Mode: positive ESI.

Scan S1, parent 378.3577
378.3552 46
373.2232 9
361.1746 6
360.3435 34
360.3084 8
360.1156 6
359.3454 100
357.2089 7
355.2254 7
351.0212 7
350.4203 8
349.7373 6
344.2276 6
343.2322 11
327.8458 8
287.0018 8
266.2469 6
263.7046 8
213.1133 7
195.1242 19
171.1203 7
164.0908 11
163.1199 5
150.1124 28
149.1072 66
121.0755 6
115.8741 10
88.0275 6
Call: Low-mass fragments fit 149.1072 C9H13N2+, 121.0755 C7H9N2+. Elutes at 6.6 min.

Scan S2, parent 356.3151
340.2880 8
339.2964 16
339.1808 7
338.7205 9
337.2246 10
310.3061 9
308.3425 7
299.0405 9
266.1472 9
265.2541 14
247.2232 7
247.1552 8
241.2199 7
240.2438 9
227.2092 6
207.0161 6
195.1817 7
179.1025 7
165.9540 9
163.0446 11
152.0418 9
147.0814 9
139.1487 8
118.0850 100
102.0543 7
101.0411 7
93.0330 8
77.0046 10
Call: Tentative composition C21H42NO3+. Elutes at 7.2 min.

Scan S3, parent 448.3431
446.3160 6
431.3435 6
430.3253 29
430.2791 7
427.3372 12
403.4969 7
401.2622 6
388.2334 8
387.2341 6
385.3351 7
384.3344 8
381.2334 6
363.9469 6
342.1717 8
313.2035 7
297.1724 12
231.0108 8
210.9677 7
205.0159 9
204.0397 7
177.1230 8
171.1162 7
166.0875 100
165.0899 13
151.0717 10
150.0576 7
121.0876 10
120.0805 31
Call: The ion is C27H46NO4+. Elutes at 6.5 min.

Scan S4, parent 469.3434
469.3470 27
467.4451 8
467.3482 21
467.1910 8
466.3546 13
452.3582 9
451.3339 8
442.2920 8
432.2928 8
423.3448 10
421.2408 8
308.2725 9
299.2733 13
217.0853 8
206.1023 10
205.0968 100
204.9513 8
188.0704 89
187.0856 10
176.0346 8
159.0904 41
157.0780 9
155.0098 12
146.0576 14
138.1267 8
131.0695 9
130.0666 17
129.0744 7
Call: Likely the lipid FA 18:1 amide of tryptophan (C29H44N2O3, [M+H]+). Confidence 0.74. Elutes at 7.4 min.

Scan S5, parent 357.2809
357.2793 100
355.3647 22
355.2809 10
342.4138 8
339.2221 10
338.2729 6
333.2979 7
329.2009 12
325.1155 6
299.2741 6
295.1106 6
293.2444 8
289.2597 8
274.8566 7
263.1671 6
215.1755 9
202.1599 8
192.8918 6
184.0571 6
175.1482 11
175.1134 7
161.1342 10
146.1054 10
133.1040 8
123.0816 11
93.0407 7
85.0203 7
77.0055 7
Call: Tentative composition C24H37O2+. This scan alone may not settle the call. Elutes at 6.5 min.

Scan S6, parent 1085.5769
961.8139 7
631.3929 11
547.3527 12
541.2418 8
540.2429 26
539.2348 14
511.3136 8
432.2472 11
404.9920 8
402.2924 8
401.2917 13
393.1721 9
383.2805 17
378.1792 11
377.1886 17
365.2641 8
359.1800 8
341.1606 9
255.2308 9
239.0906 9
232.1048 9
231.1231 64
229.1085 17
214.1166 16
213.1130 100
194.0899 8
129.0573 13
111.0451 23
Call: Assigned ions: 631.3929 C29H59O14+, 401.2917 C22H41O6+, 383.2805 C22H39O5+, 377.1886 C28H25O+, 231.1231 C11H19O5+, 213.1130 C11H17O4+. Tentative composition C51H89O24+. Confidence 0.58. Elutes at 6.3 min.
Structure candidates for C51H88O24 [M+H]+, most likely first: CCCCCC1CCCCCCCCCC(=O)OC2C(O)C(OC(C)C2OC2OC(C)C(OC3OC(C)C(O)C(O)C3O)C(OC3OC(CO)C(O)C(O)C3O)C2OC(=O)C(C)CC)OC2C(O1)OC(C)C(O)C2O, p=22%; none of these, p=78%

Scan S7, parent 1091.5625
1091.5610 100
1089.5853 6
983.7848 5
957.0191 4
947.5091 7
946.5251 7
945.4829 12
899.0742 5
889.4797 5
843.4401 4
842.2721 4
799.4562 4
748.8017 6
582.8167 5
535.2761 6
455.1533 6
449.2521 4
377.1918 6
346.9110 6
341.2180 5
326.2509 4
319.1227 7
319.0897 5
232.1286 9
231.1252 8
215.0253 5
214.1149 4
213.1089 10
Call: The ion is C51H88NaO23+. Another ion of the same compound would help confirm this. Elutes at 6.3 min.

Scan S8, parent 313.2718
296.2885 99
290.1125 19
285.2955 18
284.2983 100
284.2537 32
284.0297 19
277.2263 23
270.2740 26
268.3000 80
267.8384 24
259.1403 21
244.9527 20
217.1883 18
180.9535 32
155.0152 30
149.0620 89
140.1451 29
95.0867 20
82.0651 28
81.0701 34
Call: Tentative composition C19H37O3+. This scan alone may not settle the call. Much of the strong signal is not assigned to this ion. Elutes at 6.2 min.

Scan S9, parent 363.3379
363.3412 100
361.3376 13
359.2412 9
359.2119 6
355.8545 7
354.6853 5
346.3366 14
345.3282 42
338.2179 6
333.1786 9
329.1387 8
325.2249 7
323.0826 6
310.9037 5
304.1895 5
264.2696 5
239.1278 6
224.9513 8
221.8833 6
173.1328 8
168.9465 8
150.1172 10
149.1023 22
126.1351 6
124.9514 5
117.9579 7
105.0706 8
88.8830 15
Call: Neutral losses: H2O to 345.3282. Low-mass fragments fit 105.0706 C8H9+. Elutes at 6.2 min.

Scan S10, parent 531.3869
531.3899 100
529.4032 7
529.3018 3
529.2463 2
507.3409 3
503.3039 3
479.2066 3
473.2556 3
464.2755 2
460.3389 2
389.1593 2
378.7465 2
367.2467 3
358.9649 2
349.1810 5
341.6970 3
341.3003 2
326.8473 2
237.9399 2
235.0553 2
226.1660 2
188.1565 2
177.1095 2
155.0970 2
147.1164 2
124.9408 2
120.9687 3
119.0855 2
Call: Low-mass fragments fit 147.1164 C11H15+, 119.0855 C9H11+. Elutes at 6.7 min.

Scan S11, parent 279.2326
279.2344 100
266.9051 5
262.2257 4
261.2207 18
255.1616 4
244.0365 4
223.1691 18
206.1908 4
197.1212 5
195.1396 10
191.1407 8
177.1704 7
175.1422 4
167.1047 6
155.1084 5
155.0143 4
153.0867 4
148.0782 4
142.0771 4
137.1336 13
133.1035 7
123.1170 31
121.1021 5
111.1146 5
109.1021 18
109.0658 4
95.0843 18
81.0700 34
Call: Neutral losses: H2O to 261.2207, C4H8 to 223.1691. Low-mass fragments fit 123.1170 C9H15+, 109.1021 C8H13+, 81.0700 C6H9+. Tentative formulas, best first: C18H31O2+ 0.90. Elutes at 6.8 min.

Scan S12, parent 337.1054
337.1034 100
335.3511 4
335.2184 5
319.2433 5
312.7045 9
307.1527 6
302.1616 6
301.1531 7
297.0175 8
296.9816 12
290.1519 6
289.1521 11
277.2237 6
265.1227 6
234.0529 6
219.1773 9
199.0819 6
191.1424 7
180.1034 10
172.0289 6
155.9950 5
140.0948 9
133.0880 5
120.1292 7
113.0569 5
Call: The ion is C18H18NaO5+. Another ion of the same compound would help confirm this. Elutes at 6.2 min.

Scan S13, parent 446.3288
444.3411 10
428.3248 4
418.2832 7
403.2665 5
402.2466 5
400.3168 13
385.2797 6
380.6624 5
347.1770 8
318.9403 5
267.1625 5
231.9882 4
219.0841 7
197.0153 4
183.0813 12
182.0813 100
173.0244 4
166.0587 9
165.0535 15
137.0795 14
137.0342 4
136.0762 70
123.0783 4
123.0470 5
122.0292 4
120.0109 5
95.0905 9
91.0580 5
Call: The ion is C27H44NO4+. Class: Carboxylic acids and derivatives. This scan alone may not settle the call. Confidence 0.97. Elutes at 6.9 min.

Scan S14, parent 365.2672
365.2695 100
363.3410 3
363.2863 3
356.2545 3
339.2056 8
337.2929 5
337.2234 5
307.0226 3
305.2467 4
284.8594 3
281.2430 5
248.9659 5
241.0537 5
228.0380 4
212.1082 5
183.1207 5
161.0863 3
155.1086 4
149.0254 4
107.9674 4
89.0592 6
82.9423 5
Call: Neutral losses: C2H4O2 to 305.2467. Tentative composition C22H37O4+. This scan alone may not settle the call. Elutes at 7.1 min.

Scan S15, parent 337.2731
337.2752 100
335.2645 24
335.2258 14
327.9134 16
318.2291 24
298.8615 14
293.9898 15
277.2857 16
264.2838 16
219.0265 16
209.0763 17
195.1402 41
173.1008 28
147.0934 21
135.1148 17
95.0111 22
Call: Tentative composition C21H37O3+. This scan alone may not settle the call. Elutes at 7.4 min.

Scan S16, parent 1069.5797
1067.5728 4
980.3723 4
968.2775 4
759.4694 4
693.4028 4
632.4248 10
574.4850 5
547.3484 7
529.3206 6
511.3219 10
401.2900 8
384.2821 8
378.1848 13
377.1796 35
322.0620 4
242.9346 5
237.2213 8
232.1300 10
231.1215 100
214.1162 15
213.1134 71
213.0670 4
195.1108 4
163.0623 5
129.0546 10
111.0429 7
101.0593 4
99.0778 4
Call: Ion C51H89O23+, likely [M+H]+ of C51H88O23; structure open. Class: Organooxygen compounds. Confidence 0.89. Elutes at 6.2 min.

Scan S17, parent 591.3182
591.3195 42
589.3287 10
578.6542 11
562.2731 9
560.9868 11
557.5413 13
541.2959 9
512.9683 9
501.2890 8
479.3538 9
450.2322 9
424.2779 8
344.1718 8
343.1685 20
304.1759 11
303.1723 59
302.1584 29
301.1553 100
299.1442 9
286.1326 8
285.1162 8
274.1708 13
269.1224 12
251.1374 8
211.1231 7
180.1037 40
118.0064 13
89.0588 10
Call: Main product ions: 501.2890 C30H37N4O3+, 343.1685 C24H23O2+, 301.1553 C17H21N2O3+, 299.1442 C22H19O+, 286.1326 C19H16N3+, 251.1374 C13H19N2O3+. Tentative composition C33H43N4O6+. Class: Tetrapyrroles and derivatives. Confidence 0.55. Elutes at 6.2 min.

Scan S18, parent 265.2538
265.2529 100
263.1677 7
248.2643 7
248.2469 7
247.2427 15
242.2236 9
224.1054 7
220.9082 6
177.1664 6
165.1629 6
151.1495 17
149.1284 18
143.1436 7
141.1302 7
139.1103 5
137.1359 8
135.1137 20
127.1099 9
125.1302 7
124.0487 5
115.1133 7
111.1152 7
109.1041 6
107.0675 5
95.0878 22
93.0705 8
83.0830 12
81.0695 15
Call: Neutral losses: H2O to 247.2427. The ion is C18H33O+. Elutes at 7.7 min.

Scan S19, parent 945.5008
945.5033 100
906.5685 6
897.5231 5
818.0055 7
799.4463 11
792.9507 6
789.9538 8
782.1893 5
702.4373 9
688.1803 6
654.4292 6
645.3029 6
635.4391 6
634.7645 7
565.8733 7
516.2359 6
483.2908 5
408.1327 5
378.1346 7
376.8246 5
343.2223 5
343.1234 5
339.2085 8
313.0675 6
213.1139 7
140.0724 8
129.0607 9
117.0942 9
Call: Tentative composition C45H78NaO19+. Another ion of the same compound would help confirm this. Elutes at 6.5 min.

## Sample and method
Source: Homo sapiens
MS platform: impact
Study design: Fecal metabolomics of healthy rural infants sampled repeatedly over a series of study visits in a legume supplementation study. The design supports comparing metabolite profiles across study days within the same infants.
Sample: extract: ethanol-water (9:1); clinical group: healthy; time: day 18; material: feces; method: C18 reverse phase, ESI positive, Maxis Impact HD
Data set: Malawi Legume Study
Tags: Stool, metabolomics
Repository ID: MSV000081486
